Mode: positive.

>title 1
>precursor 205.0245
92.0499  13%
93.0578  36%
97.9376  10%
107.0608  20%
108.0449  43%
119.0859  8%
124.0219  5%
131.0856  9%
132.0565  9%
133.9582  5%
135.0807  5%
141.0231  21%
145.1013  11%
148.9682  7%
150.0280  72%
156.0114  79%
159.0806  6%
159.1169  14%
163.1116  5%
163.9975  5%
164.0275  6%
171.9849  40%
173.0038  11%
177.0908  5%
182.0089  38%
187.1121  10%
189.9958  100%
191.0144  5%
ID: No confident match or formula. Retention time: 4.2 min.

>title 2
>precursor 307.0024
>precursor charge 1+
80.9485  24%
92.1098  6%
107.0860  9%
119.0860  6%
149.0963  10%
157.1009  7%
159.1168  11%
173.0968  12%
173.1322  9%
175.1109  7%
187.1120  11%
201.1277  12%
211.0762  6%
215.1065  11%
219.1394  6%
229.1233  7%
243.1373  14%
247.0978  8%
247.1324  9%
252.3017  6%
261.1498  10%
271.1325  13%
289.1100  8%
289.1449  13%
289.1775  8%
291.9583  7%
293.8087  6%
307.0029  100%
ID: Ion formula C10H9ClN4NaO2S+; adduct and structure open. This ion alone may not settle the call. Much of the strong signal is not assigned to this ion. Retention time: 5.0 min.

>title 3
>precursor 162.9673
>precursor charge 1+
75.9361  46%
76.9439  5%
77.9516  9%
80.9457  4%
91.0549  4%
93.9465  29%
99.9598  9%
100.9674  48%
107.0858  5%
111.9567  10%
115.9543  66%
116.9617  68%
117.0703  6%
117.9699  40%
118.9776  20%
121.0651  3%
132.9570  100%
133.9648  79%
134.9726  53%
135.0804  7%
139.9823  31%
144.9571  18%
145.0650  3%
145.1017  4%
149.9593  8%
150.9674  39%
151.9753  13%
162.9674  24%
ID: Likely inorganic or metal-containing ion. Retention time: 0.5 min.

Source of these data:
Acquired on: Q Exactive
Preparation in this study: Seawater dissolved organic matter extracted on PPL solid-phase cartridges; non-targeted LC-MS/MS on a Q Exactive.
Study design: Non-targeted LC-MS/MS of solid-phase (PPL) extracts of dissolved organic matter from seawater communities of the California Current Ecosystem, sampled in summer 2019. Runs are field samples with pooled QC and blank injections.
Run type: pooled QC
Title: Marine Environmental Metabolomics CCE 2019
